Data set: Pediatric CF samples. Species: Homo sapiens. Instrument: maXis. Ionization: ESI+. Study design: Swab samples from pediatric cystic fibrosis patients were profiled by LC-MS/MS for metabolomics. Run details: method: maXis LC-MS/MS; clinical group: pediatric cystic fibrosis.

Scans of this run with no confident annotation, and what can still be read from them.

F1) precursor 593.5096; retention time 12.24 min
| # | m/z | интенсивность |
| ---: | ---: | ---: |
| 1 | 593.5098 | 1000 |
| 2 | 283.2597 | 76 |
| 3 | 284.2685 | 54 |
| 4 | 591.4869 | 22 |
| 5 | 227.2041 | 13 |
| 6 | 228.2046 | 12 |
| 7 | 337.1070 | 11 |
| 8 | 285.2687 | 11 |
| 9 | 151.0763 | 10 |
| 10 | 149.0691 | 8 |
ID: Tentative composition C35H70NaO5+. Another ion of the same compound would help confirm this.

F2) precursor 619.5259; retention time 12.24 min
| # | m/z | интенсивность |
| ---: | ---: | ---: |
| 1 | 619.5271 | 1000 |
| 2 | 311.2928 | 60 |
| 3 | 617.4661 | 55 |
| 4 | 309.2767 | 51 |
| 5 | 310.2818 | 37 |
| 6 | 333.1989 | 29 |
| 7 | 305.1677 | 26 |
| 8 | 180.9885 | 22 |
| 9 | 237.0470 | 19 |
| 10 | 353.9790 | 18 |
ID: Tentative composition C37H72NaO5+. Another ion of the same compound would help confirm this.

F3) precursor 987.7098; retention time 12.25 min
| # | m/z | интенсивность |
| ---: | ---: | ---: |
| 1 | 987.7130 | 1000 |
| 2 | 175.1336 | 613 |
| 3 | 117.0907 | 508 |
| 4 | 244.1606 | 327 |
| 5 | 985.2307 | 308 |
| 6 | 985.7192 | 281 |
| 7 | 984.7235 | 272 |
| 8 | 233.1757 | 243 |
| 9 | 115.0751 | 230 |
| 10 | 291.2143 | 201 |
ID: Fragments with one fitting formula: 117.0907 C6H13O2+, 115.0751 C6H11O2+. No formula scored well. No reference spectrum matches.

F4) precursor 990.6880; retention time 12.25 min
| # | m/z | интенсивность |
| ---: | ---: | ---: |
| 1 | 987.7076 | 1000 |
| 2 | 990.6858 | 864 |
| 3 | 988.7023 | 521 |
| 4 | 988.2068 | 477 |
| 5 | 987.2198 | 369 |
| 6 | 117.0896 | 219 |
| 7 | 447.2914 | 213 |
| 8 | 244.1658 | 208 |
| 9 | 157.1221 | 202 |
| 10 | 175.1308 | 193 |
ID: Fragments with one fitting formula: 157.1221 C9H17O2+. No formula scored well. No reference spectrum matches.

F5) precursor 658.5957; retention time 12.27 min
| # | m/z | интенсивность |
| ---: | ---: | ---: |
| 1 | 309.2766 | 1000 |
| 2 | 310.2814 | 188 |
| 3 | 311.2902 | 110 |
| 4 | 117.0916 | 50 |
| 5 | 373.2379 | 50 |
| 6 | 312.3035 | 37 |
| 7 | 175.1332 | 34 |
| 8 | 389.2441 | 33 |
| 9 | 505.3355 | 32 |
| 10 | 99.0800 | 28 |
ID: Tentative composition C39H80NO6+. (p = 0.59).
Assigned peaks: 117.0916 = C6H13O2+; 309.2766 = C20H37O2+
Possible structures for C39H76O6 [M+NH4]+ (probability): 15% CCCCCCCCC=CCCCCCCCC(=O)OCCOCCOCCOCCOCCCCCCCCCCCCC (in silico); 85% other

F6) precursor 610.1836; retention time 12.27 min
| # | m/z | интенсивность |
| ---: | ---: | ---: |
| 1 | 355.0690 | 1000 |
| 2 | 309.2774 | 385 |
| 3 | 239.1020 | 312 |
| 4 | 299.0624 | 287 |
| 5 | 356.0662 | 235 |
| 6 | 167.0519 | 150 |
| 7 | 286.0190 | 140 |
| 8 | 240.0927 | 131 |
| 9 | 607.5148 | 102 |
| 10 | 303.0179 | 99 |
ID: Likely siloxane background ion. A better scan would help confirm this. (p = 0.93)

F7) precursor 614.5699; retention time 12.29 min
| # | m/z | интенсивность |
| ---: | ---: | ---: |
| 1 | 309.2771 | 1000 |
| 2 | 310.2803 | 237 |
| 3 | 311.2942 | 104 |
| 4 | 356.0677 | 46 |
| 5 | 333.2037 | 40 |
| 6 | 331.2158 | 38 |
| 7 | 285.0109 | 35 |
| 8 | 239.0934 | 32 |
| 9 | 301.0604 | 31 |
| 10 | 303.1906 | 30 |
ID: Ion C37H76NO5+, likely [M+NH4]+ of C37H72O5; structure open. (p = 0.80).
Assigned peaks: 309.2771 = C20H37O2+; 311.2942 = C20H39O2+

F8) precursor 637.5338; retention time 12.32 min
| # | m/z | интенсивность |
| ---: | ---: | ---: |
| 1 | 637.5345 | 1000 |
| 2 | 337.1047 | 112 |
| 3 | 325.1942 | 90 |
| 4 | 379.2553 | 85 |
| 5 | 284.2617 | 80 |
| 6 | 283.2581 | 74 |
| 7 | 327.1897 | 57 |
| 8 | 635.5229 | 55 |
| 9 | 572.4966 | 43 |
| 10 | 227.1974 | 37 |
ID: Tentative composition C37H74NaO6+. Another ion of the same compound would help confirm this.
